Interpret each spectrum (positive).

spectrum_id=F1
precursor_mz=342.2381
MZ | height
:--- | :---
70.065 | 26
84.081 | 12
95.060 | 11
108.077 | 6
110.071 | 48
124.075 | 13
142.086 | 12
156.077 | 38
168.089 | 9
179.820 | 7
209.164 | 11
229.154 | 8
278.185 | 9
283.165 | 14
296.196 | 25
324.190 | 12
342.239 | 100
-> Tentative composition C17H32N3O4+. (p = 0.59). tR 1.4 min.
Peak assignments: 70.065 C4H8N+; 84.081 C5H10N+; 95.060 C5H7N2+; 110.071 C5H8N3+; 124.075 C7H10NO+; 142.086 C7H12NO2+; 156.077 C6H10N3O2+; 168.089 C8H12N2O2+•; 229.154 C11H21N2O3+; 278.185 C15H24N3O2+ (C2H8O2 lost); 283.165 C14H23N2O4+ (C3H9N lost); 296.196 C15H26N3O3+ (C2H6O lost); 342.239 C17H32N3O4+ (precursor)

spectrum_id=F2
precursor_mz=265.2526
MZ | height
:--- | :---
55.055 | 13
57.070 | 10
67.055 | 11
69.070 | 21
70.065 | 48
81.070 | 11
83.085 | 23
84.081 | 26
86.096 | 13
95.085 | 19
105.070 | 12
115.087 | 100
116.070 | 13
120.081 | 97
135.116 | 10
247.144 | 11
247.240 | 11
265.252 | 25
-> Low-mass fragments fit 135.116 C10H15+, 95.085 C7H11+, 83.085 C6H11+, 81.070 C6H9+, 69.070 C5H9+, 67.055 C5H7+, 57.070 C4H9+, 55.055 C4H7+. tR 1.4 min.

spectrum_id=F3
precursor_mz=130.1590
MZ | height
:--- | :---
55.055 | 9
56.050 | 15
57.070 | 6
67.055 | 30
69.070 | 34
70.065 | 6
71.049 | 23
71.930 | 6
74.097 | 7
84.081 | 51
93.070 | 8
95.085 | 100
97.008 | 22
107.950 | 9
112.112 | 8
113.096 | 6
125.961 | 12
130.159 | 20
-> Tentative composition C8H20N+. Much of the strong signal is not assigned to this ion. tR 1.7 min.

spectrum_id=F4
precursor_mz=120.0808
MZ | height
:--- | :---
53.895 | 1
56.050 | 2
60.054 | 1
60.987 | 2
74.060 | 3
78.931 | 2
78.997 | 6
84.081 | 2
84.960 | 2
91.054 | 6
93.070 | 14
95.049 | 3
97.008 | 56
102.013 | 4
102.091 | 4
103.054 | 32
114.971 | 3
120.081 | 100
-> The ion is C8H10N+. tR 1.4 min.

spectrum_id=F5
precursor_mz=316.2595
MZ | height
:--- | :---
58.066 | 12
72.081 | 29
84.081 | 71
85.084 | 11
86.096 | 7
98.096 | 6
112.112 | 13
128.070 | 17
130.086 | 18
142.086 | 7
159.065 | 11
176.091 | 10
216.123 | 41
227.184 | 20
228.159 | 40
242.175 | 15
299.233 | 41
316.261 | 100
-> Ion C16H34N3O3+, likely [M+H]+ of C16H33N3O3; structure open. This scan alone may not settle the call. (p = 0.82). tR 1.2 min.
Chance of each structure for C16H33N3O3 [M+H]+: NCCCCNCCCNC(=O)CCCCCCCC(=O)O (in silico), p=11%; NCCCNCCCCNC(=O)CCCCCCCC(=O)O (in silico), p=5%; other, p=84%
Peak assignments: 58.066 C3H8N+; 72.081 C4H10N+; 84.081 C5H10N+; 86.096 C5H12N+; 98.096 C6H12N+; 112.112 C7H14N+; 128.070 C6H10NO2+; 130.086 C6H12NO2+; 142.086 C7H12NO2+; 228.159 C12H22NO3+ (C4H12N2 lost); 242.175 C13H24NO3+ (C3H10N2 lost); 299.233 C16H31N2O3+ (NH3 lost); 316.261 C16H34N3O3+ (precursor)

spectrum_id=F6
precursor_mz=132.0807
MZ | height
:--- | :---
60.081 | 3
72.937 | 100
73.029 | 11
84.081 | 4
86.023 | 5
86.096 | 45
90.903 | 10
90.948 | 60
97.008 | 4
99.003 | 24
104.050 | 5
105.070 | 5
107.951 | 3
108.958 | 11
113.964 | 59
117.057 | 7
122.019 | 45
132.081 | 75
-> Tentative composition C9H10N+. Much of the strong signal is not assigned to this ion. tR 1.8 min.

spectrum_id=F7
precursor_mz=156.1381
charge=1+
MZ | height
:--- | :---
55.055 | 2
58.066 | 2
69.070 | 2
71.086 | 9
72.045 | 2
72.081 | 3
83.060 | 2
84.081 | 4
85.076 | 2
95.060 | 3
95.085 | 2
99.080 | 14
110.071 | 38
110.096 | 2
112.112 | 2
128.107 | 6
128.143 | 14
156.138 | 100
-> The ion is C9H18NO+. (p = 0.99). tR 1.3 min.
Peak assignments: 55.055 C4H7+; 58.066 C3H8N+ (C6H10O lost); 69.070 C5H9+ (C4H9NO lost); 71.086 C5H11+ (C4H7NO lost); 72.045 C3H6NO+ (C6H12 lost); 72.081 C4H10N+ (C5H8O lost); 84.081 C5H10N+ (C4H8O lost); 95.085 C7H11+ (C2H7NO lost); 99.080 C6H11O+ (C3H7N lost); 110.096 C7H12N+ (C2H6O lost); 112.112 C7H14N+ (C2H4O lost); 128.107 C7H14NO+ (C2H4 lost); 128.143 C8H18N+ (CO lost); 156.138 C9H18NO+ (precursor)

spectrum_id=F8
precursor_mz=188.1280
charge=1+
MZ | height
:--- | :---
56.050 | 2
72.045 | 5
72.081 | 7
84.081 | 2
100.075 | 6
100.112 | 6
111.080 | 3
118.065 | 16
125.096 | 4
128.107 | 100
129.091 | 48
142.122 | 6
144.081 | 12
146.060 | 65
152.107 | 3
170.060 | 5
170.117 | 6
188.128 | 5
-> Ion C9H18NO3+, likely [M+H]+ of C9H17NO3; structure open. (p = 0.87). tR 1.5 min.
Peak assignments: 72.045 C3H6NO+; 72.081 C4H10N+; 100.075 C5H10NO+ (C4H8O2 lost); 100.112 C6H14N+ (C3H4O3 lost); 118.065 C8H8N+ (CH10O3 lost); 128.107 C7H14NO+ (C2H4O2 lost); 129.091 C7H13O2+ (C2H5NO lost); 142.122 C8H16NO+ (CH2O2 lost); 170.117 C9H16NO2+ (H2O lost); 188.128 C9H18NO3+ (precursor)

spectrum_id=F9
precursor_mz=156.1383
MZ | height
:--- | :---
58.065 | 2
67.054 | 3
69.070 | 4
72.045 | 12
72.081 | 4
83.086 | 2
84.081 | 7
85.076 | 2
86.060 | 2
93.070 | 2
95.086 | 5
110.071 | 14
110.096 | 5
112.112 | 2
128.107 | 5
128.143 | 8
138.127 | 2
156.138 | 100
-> The ion is C9H18NO+. (p = 0.99). tR 1.7 min.
Peak assignments: 58.065 C3H8N+ (C6H10O lost); 67.054 C5H7+ (C4H11NO lost); 69.070 C5H9+ (C4H9NO lost); 72.045 C3H6NO+ (C6H12 lost); 72.081 C4H10N+ (C5H8O lost); 83.086 C6H11+ (C3H7NO lost); 84.081 C5H10N+ (C4H8O lost); 86.060 C4H8NO+ (C5H10 lost); 93.070 C7H9+ (C2H9NO lost); 95.086 C7H11+ (C2H7NO lost); 110.096 C7H12N+ (C2H6O lost); 112.112 C7H14N+ (C2H4O lost); 128.107 C7H14NO+ (C2H4 lost); 128.143 C8H18N+ (CO lost); 138.127 C9H16N+ (H2O lost); 156.138 C9H18NO+ (precursor)

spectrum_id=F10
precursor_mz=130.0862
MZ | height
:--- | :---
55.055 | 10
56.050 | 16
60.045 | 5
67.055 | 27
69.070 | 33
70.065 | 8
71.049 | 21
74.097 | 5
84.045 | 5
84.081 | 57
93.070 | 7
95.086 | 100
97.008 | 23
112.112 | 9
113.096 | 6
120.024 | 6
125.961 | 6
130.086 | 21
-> The ion is C6H12NO2+. (p = 0.99). tR 1.8 min.
Peak assignments: 55.055 C4H7+ (C2H5NO2 lost); 56.050 C3H6N+ (C3H6O2 lost); 60.045 C2H6NO+ (C4H6O lost); 67.055 C5H7+ (CH5NO2 lost); 69.070 C5H9+ (CH3NO2 lost); 70.065 C4H8N+ (C2H4O2 lost); 71.049 C4H7O+ (C2H5NO lost); 74.097 C4H12N+ (C2O2 lost); 84.045 C4H6NO+ (C2H6O lost); 84.081 C5H10N+ (CH2O2 lost); 130.086 C6H12NO2+ (precursor)

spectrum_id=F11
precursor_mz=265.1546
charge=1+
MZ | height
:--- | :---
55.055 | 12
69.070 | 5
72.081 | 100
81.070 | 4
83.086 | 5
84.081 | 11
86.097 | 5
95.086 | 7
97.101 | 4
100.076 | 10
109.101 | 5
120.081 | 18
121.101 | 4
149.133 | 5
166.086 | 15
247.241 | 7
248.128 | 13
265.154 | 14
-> Likely Valylphenylalanine, CC(C)C(N)C(=O)NC(Cc1ccccc1)C(=O)O or a close isomer (C14H20N2O3, [M+H]+). (p = 0.73). tR 1.8 min.
Chance of each structure for C14H20N2O3 [M+H]+: Valylphenylalanine, CC(C)C(N)C(=O)NC(Cc1ccccc1)C(=O)O, p=73%; other, p=27%
Peak assignments: 55.055 C4H7+; 69.070 C5H9+; 72.081 C4H10N+; 81.070 C6H9+; 83.086 C6H11+; 84.081 C5H10N+; 86.097 C5H12N+; 95.086 C7H11+; 97.101 C7H13+; 100.076 C5H10NO+; 109.101 C8H13+; 120.081 C8H10N+; 149.133 C11H17+; 166.086 C9H12NO2+ (C5H9NO lost); 248.128 C14H18NO3+ (NH3 lost); 265.154 C14H21N2O3+ (precursor)

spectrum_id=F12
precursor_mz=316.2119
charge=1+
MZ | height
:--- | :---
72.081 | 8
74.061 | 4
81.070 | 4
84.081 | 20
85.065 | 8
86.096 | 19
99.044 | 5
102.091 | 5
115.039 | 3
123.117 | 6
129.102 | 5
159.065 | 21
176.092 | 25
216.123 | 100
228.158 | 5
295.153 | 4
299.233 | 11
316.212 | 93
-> Tentatively COC(=O)CCC(=O)OCCN1C(C)(C)CC(O)CC1(C)C (C16H29NO5, [M+H]+). (p = 0.62). tR 1.5 min.
Chance of each structure for C16H29NO5 [M+H]+: COC(=O)CCC(=O)OCCN1C(C)(C)CC(O)CC1(C)C, p=62%; C=C(CC(=O)OC)OOCCN1C(C)(C)CC(O)CC1(C)C, p=6%; COC(=O)CCC(=O)OCCN1C(C)(C)CCC(O)C1(C)C, p=3%; other, p=29%
Peak assignments: 72.081 C4H10N+; 84.081 C5H10N+; 85.065 C5H9O+; 86.096 C5H12N+; 99.044 C5H7O2+; 102.091 C5H12NO+; 123.117 C9H15+; 159.065 C7H11O4+; 176.092 C7H14NO4+; 216.123 C10H18NO4+; 228.158 C12H22NO3+ (C4H8O2 lost); 316.212 C16H30NO5+ (precursor)

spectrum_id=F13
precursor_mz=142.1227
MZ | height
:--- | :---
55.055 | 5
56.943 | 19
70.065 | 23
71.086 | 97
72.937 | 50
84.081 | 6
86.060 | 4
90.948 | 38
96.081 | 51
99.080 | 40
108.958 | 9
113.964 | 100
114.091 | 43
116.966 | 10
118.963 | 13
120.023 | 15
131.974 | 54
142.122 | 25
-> Tentative composition C8H16NO+. Possibly formed in the source. tR 1.6 min.

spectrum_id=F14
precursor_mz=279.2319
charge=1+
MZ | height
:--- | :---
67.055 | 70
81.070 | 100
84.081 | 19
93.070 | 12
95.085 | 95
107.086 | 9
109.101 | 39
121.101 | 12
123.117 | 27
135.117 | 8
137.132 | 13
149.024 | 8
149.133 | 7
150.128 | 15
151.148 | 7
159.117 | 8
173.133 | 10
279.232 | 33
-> Low-mass fragments fit 151.148 C11H19+, 149.133 C11H17+, 137.132 C10H17+, 135.117 C10H15+, 123.117 C9H15+, 109.101 C8H13+, 107.086 C8H11+, 95.085 C7H11+, 93.070 C7H9+, 81.070 C6H9+, 67.055 C5H7+. tR 1.6 min.

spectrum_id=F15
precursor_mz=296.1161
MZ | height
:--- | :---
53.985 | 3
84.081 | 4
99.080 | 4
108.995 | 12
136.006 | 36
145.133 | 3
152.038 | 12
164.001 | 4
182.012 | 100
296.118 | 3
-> Ion C11H22NO6S+, likely [M+H]+ of C11H21NO6S; structure open. Likely class: Carboxylic acids and derivatives. (p = 0.88). tR 1.5 min.
Chance of each structure for C11H21NO6S [M+H]+: CCCCCC(=O)CC(NCCS(=O)(=O)O)C(=O)O (in silico), p=19%; other, p=81%
Peak assignments: 108.995 C2H5O3S+; 136.006 C3H6NO3S+; 152.038 C4H10NO3S+; 182.012 C4H8NO5S+; 296.118 C11H22NO6S+ (precursor)

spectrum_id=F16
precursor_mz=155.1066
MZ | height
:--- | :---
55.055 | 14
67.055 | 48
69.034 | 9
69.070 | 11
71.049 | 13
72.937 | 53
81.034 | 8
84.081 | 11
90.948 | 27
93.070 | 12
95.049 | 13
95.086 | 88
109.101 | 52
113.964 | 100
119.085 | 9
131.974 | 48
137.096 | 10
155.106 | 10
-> Precursor loses CH2O2 to 109.101, C2H4O2 to 95.086. Low-mass fragments fit 137.096 C9H13O+, 109.101 C8H13+, 95.086 C7H11+, 95.049 C6H7O+, 93.070 C7H9+, 84.081 C5H10N+, 81.034 C5H5O+, 71.049 C4H7O+, 69.070 C5H9+, 69.034 C4H5O+, 67.055 C5H7+, 55.055 C4H7+. tR 1.7 min.

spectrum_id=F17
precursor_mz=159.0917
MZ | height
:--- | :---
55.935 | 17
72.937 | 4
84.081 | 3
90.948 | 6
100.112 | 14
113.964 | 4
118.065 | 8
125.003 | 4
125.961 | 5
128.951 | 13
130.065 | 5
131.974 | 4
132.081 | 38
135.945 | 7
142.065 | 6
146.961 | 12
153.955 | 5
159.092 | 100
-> The ion is C10H11N2+. tR 1.6 min.

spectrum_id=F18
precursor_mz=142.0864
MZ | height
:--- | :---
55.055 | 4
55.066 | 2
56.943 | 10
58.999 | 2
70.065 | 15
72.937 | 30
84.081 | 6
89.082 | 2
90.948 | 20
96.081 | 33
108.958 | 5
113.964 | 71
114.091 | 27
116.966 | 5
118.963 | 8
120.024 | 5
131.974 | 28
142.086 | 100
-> Tentative composition C7H12NO2+. tR 1.5 min.

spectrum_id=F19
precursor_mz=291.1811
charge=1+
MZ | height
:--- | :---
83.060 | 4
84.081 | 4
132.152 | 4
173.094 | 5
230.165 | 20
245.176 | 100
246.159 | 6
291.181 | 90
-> Tentative composition C15H23N4O2+. Another ion of the same compound would help confirm this. (p = 0.65). tR 1.7 min.
Peak assignments: 83.060 C4H7N2+; 84.081 C5H10N+; 230.165 C14H20N3+ (CH3NO2 lost); 245.176 C14H21N4+ (CH2O2 lost); 246.159 C14H20N3O+ (CH3NO lost); 291.181 C15H23N4O2+ (precursor)

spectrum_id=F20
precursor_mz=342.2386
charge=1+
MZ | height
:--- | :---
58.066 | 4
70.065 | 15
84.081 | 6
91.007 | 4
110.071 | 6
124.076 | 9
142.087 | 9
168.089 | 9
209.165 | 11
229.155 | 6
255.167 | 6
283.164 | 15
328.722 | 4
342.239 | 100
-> Ion C17H32N3O4+, likely [M+H]+ of C17H31N3O4; structure open. (p = 0.79). tR 1.8 min.
Peak assignments: 58.066 C3H8N+; 70.065 C4H8N+; 84.081 C5H10N+; 110.071 C5H8N3+; 124.076 C7H10NO+; 142.087 C7H12NO2+; 168.089 C8H12N2O2+•; 209.165 C12H21N2O+; 229.155 C11H21N2O3+; 342.239 C17H32N3O4+ (precursor)

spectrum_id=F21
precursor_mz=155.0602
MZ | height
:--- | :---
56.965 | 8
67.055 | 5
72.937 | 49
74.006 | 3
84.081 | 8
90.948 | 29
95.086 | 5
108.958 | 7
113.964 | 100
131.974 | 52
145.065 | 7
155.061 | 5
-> Unassigned. tR 1.3 min.

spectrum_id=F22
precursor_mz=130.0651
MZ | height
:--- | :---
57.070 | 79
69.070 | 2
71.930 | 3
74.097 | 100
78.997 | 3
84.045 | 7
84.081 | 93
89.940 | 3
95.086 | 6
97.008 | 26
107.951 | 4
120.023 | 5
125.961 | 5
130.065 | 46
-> Tentative composition C9H8N+. This scan alone may not settle the call. tR 1.3 min.

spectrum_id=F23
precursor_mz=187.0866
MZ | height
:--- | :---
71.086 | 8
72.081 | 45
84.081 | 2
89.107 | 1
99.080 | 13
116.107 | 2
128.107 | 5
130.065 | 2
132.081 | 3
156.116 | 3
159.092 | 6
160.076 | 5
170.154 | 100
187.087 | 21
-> Tentative composition C11H11N2O+. Another ion of the same compound would help confirm this. tR 1.8 min.

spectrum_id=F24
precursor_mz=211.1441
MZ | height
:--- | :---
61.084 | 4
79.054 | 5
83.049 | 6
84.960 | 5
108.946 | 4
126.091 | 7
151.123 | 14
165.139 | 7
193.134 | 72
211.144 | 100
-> Tentatively 8-(1H-imidazol-5-yl)octanoic acid, O=C(O)CCCCCCCc1cnc[nH]1 (C11H18N2O2, [M+H]+). (p = 0.51). tR 1.4 min.
Chance of each structure for C11H18N2O2 [M+H]+: 8-(1H-imidazol-5-yl)octanoic acid, O=C(O)CCCCCCCc1cnc[nH]1, p=51%; other, p=49%
Peak assignments: 79.054 C6H7+; 83.049 C5H7O+; 126.091 C7H12NO+ (C4H7NO lost); 151.123 C9H15N2+ (C2H4O2 lost); 165.139 C10H17N2+ (CH2O2 lost); 193.134 C11H17N2O+ (H2O lost); 211.144 C11H19N2O2+ (precursor)

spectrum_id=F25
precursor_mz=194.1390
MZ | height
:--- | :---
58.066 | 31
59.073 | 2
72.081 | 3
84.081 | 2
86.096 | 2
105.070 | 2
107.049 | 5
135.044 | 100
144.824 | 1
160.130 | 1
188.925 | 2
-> Low-mass fragments fit 58.066 C3H8N+. tR 1.4 min.

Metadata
Source given for the study: environmental samples
Instrument: Q Exactive
Method: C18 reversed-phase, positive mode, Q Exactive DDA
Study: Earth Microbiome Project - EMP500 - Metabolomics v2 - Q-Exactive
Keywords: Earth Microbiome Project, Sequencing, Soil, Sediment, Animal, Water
